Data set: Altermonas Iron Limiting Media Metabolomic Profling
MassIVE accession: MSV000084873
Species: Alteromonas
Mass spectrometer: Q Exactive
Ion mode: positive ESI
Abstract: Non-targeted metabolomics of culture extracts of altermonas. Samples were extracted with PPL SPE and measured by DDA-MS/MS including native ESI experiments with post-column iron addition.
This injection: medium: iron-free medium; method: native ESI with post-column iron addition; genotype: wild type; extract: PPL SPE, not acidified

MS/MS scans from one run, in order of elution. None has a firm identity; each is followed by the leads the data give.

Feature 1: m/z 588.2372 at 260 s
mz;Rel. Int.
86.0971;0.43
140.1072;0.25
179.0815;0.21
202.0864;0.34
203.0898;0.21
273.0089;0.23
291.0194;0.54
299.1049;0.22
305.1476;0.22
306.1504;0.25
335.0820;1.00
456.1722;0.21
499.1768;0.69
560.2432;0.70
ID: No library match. Ranked ion formulas (unconfirmed): C29H38N3O8S+ (100% of fragment height). Losses from the precursor: CO to 560.2432. Low-mass fragments fit 140.1072 C8H14NO+, 86.0971 C5H12N+. Possible markers: 86.0971 (leucine or isoleucine immonium).

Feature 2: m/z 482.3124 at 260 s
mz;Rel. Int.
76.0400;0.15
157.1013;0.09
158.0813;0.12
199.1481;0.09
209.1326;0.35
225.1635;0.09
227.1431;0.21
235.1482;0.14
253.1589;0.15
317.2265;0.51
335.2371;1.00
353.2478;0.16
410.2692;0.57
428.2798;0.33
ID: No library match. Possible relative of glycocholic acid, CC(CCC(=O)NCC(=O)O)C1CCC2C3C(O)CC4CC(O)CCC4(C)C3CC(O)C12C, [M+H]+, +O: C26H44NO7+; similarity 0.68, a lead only. Ranked ion formulas (unconfirmed): C26H44NO7+ (100% of fragment height). Assuming C26H44NO7+: peaks explained: 428.2798 C26H38NO4+, 410.2692 C26H36NO3+, 353.2478 C24H33O2+, 335.2371 C24H31O+, 317.2265 C24H29+, 253.1589 C18H21O+, 235.1482 C18H19+, 227.1431 C16H19O+, 225.1635 C17H21+, 209.1326 C16H17+, 199.1481 C15H19+, 158.0813 C7H12NO3+, 157.1013 C12H13+, 76.0400 C2H6NO2+. Losses from the precursor: 3 H2O to 428.2798.

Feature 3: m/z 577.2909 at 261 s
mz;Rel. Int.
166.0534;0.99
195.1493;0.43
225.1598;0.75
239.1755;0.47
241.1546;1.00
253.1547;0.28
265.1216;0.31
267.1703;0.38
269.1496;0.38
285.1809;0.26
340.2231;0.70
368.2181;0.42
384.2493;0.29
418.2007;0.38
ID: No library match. No formula scored well.

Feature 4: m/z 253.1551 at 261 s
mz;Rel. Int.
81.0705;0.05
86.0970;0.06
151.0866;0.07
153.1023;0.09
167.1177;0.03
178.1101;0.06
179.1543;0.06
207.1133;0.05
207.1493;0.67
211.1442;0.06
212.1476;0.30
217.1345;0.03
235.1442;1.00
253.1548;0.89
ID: Likely formula C13H20N2O3 ([M+H]+, ion C13H21N2O3+).
Peak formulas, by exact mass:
  m/z 81.0705 C6H9+
  m/z 86.0970 C5H12N+
  m/z 151.0866 C8H11N2O+
  m/z 153.1023 C8H13N2O+
  m/z 179.1543 C11H19N2+
  m/z 207.1133 C11H15N2O2+
  m/z 207.1493 C12H19N2O+
  m/z 211.1442 C11H19N2O2+
  m/z 235.1442 C13H19N2O2+
  m/z 253.1548 precursor

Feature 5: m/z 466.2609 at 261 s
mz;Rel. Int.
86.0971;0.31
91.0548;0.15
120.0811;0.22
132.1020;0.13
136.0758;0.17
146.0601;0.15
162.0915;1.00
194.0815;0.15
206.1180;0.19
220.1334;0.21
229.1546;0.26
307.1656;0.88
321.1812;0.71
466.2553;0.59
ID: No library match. No formula scored well. Low-mass fragments fit 136.0758 C8H10NO+, 132.1020 C6H14NO2+, 120.0811 C8H10N+, 91.0548 C7H7+, 86.0971 C5H12N+. Possible markers: 136.0758 (tyrosine immonium), 120.0811 (phenylalanine immonium), 91.0548 (benzyl or tropylium).

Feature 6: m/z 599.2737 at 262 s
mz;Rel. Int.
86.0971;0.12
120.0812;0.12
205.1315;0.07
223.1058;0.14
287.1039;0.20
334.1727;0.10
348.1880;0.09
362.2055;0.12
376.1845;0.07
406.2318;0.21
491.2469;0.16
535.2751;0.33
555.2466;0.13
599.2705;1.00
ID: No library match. No formula scored well. Low-mass fragments fit 120.0812 C8H10N+, 86.0971 C5H12N+. Possible markers: 120.0812 (phenylalanine immonium), 86.0971 (leucine or isoleucine immonium).

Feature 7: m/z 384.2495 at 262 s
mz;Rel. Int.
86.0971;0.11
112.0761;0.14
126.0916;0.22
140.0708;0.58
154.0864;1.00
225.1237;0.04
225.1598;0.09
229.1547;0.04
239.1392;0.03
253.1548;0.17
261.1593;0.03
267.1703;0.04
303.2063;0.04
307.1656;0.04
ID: Likely formula C19H33N3O5 ([M+H]+, ion C19H34N3O5+). A better scan would help confirm this.
Peak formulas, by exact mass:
  m/z 86.0971 C5H12N+
  m/z 112.0761 C6H10NO+
  m/z 126.0916 C7H12NO+
  m/z 140.0708 C7H10NO2+
  m/z 154.0864 C8H12NO2+
  m/z 225.1598 C12H21N2O2+
  m/z 229.1547 C11H21N2O3+
  m/z 253.1548 C13H21N2O3+
  m/z 267.1703 C14H23N2O3+
  m/z 307.1656 C16H23N2O4+

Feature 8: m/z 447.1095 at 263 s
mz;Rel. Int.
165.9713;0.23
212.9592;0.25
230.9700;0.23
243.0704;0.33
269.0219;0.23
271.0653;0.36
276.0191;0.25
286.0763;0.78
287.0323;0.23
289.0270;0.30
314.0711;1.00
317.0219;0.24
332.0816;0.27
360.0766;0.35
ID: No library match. No formula scored well.

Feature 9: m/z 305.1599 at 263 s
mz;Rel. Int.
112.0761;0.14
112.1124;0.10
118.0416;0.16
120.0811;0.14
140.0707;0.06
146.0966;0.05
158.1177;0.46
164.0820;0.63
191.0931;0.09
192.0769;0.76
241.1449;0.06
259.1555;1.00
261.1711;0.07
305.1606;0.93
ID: Ion formula probably C15H21N4O3+.
Peak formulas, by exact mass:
  m/z 112.0761 C6H10NO+
  m/z 112.1124 C7H14N+
  m/z 118.0416 C8H6O+•
  m/z 120.0811 C8H10N+
  m/z 140.0707 C7H10NO2+
  m/z 146.0966 C10H12N+
  m/z 158.1177 C8H16NO2+
  m/z 164.0820 C8H10N3O+
  m/z 191.0931 C9H11N4O+
  m/z 192.0769 C9H10N3O2+
  m/z 241.1449 C14H17N4+
  m/z 259.1555 C14H19N4O+
  m/z 261.1711 C14H21N4O+
  m/z 305.1606 precursor

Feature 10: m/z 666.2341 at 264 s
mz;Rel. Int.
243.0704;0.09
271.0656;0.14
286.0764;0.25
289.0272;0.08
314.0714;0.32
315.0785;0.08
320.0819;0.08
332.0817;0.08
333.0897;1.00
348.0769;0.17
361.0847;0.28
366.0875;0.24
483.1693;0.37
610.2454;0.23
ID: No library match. Ranked ion formulas (unconfirmed): C24H41N3NaO17+ (100% of fragment height); C30H42N3O10P2+ (100% of fragment height).

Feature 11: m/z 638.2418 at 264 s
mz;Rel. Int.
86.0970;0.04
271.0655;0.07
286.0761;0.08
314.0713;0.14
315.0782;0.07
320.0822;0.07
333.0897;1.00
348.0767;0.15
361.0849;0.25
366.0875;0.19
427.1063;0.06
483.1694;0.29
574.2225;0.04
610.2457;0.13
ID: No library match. Ranked ion formulas (unconfirmed): C25H40N3O16+ (100% of fragment height). Losses from the precursor: CO to 610.2457.

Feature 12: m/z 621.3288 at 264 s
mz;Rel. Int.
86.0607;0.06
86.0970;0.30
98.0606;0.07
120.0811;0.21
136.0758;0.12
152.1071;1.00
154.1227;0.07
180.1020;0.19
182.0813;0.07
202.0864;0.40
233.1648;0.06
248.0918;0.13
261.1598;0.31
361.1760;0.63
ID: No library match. No formula scored well. Low-mass fragments fit 154.1227 C9H16NO+, 152.1071 C9H14NO+, 136.0758 C8H10NO+, 120.0811 C8H10N+, 98.0606 C5H8NO+, 86.0970 C5H12N+, 86.0607 C4H8NO+. Possible markers: 120.0811 (phenylalanine immonium), 86.0970 (leucine or isoleucine immonium).

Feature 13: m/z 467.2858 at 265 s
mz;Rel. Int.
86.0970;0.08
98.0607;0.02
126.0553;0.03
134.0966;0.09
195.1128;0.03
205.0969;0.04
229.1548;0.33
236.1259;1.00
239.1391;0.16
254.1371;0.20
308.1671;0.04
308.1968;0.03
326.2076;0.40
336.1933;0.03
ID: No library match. No formula scored well. Low-mass fragments fit 134.0966 C9H12N+, 86.0970 C5H12N+.

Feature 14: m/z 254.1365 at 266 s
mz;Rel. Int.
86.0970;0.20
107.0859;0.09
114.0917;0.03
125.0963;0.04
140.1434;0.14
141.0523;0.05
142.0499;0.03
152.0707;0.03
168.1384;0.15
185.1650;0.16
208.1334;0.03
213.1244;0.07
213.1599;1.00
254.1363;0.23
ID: Ion formula probably C11H21NNaO4+. Much of the strong signal is not assigned to this ion.

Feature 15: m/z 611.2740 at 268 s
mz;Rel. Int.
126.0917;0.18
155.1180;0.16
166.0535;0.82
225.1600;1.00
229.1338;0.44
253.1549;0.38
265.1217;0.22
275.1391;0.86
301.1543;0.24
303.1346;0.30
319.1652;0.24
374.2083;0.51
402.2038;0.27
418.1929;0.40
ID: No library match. No formula scored well. Low-mass fragments fit 155.1180 C8H15N2O+, 126.0917 C7H12NO+.
